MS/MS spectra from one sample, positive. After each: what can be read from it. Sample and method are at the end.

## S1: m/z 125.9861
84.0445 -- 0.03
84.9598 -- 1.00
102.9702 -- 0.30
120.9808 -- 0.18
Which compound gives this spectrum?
Likely calcium adduct ion: CaC3H4NO2+. Estimated probability 0.65. tR 13.7 min.

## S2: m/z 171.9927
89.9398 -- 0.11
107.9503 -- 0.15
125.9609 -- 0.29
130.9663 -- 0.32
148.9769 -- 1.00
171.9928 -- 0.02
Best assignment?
Likely inorganic or metal-containing ion. Estimated probability 0.80. tR 13.7 min.

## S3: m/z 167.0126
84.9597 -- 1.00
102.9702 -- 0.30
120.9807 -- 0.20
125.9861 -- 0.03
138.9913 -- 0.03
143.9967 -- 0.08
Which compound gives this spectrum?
Likely inorganic or metal-containing ion. Estimated probability 0.80. tR 13.7 min.

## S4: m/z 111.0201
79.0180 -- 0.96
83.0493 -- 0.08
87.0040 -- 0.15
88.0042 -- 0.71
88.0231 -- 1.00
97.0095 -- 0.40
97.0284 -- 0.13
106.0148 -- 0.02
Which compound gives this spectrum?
Formula: undetermined. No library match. tR 13.7 min.

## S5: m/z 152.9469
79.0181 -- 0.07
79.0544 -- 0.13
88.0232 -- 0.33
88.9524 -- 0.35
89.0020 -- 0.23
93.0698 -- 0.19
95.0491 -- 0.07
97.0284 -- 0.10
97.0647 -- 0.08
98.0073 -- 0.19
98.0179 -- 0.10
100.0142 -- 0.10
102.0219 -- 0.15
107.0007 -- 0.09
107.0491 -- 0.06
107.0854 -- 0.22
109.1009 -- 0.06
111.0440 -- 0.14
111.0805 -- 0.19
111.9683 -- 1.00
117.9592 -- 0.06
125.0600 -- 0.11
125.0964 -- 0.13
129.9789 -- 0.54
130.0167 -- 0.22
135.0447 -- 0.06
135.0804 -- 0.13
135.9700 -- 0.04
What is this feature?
Formula: undetermined. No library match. tR 13.7 min.

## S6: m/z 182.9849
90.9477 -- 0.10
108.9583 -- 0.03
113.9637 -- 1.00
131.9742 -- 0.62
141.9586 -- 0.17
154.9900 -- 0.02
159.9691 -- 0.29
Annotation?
Likely inorganic or metal-containing ion. Estimated probability 0.80. tR 13.7 min.

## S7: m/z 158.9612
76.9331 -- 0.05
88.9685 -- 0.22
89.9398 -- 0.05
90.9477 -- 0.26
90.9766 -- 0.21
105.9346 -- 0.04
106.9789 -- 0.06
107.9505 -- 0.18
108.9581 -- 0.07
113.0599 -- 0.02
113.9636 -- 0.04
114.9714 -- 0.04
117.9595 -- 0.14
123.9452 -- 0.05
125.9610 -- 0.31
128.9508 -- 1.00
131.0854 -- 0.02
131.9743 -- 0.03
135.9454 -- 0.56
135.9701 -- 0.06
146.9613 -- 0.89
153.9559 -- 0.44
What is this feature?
Likely inorganic or metal-containing ion. Estimated probability 0.80. tR 13.7 min.

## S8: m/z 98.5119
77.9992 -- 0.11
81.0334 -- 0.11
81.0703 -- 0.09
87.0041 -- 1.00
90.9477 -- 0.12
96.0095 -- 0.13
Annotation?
Formula: undetermined. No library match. tR 13.6 min.

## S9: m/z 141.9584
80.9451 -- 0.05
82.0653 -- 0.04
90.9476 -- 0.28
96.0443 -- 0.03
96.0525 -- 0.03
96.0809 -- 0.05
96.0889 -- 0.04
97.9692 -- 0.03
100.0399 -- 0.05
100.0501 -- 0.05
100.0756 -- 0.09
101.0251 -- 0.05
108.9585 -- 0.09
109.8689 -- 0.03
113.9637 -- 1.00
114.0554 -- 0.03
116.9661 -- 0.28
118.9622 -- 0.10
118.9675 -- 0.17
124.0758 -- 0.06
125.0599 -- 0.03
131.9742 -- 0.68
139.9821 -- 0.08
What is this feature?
Likely inorganic or metal-containing ion. Estimated probability 0.80. tR 13.7 min.

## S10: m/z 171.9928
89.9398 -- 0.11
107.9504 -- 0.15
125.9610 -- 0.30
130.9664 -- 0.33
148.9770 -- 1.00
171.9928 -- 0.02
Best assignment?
Likely inorganic or metal-containing ion. Estimated probability 0.80. tR 13.6 min.

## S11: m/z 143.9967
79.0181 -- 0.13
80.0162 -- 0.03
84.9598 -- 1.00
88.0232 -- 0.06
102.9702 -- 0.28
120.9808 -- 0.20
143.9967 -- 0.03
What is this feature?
Likely calcium adduct ion: CaC3H6NO3+. Estimated probability 0.58. tR 13.6 min.

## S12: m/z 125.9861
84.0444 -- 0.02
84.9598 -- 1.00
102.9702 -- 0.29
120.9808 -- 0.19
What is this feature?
Likely calcium adduct ion: CaC3H4NO2+. Estimated probability 0.65. tR 13.8 min.

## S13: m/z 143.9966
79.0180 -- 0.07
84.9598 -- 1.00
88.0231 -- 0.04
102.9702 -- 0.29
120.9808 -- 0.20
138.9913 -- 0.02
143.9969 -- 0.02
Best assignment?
Likely calcium adduct ion: CaC3H6NO3+. Estimated probability 0.58. tR 13.7 min.

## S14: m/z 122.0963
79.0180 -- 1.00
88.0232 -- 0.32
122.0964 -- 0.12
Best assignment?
Tentative composition C8H12N+. Much of the strong signal is not assigned to this ion. tR 13.6 min.

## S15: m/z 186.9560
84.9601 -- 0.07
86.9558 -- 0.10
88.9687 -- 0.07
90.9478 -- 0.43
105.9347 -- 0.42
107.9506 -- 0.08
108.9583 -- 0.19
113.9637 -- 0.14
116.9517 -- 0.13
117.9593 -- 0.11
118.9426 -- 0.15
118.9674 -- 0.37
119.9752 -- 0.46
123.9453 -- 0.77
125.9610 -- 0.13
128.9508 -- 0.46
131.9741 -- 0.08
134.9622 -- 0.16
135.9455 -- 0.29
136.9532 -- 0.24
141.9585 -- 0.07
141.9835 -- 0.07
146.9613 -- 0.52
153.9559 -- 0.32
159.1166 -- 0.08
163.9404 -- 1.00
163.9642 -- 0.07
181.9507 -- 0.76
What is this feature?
Likely inorganic or metal-containing ion. Estimated probability 0.80. tR 13.7 min.

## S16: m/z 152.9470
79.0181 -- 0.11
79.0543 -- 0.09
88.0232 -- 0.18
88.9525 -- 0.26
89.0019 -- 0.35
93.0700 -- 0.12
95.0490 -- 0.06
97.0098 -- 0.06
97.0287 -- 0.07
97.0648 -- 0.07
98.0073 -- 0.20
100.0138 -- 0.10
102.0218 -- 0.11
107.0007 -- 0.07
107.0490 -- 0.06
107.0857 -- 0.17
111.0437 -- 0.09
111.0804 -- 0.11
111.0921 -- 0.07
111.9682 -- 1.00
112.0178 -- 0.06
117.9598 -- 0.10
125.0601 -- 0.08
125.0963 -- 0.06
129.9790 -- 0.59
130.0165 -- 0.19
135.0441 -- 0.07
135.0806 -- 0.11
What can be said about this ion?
Formula: undetermined. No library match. tR 13.6 min.

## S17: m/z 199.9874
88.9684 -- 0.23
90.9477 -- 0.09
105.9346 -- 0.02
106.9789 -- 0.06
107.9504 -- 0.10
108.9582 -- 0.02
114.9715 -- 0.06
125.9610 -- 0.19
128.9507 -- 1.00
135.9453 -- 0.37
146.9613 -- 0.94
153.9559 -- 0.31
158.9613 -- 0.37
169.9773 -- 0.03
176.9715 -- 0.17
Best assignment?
Likely inorganic or metal-containing ion. Estimated probability 0.80. tR 13.7 min.

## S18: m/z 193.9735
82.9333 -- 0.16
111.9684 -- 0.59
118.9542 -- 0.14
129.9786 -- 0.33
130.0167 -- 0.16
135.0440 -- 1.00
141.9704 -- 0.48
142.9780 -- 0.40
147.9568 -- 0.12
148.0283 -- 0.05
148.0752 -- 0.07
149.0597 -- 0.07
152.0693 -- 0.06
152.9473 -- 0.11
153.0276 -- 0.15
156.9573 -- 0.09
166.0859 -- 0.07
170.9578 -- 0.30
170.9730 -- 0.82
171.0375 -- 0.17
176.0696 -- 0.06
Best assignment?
Likely inorganic or metal-containing ion. Estimated probability 0.80. tR 13.6 min.

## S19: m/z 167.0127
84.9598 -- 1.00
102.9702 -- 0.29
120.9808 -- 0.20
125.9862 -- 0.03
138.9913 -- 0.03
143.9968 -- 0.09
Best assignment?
Likely inorganic or metal-containing ion. Estimated probability 0.80. tR 13.6 min.

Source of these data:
Mass spectrometer: Q Exactive
Sample: run type: pooled QC; method: C18 reverse phase, Q Exactive, positive ESI
Study: Lab ETNP 2017 and 2018
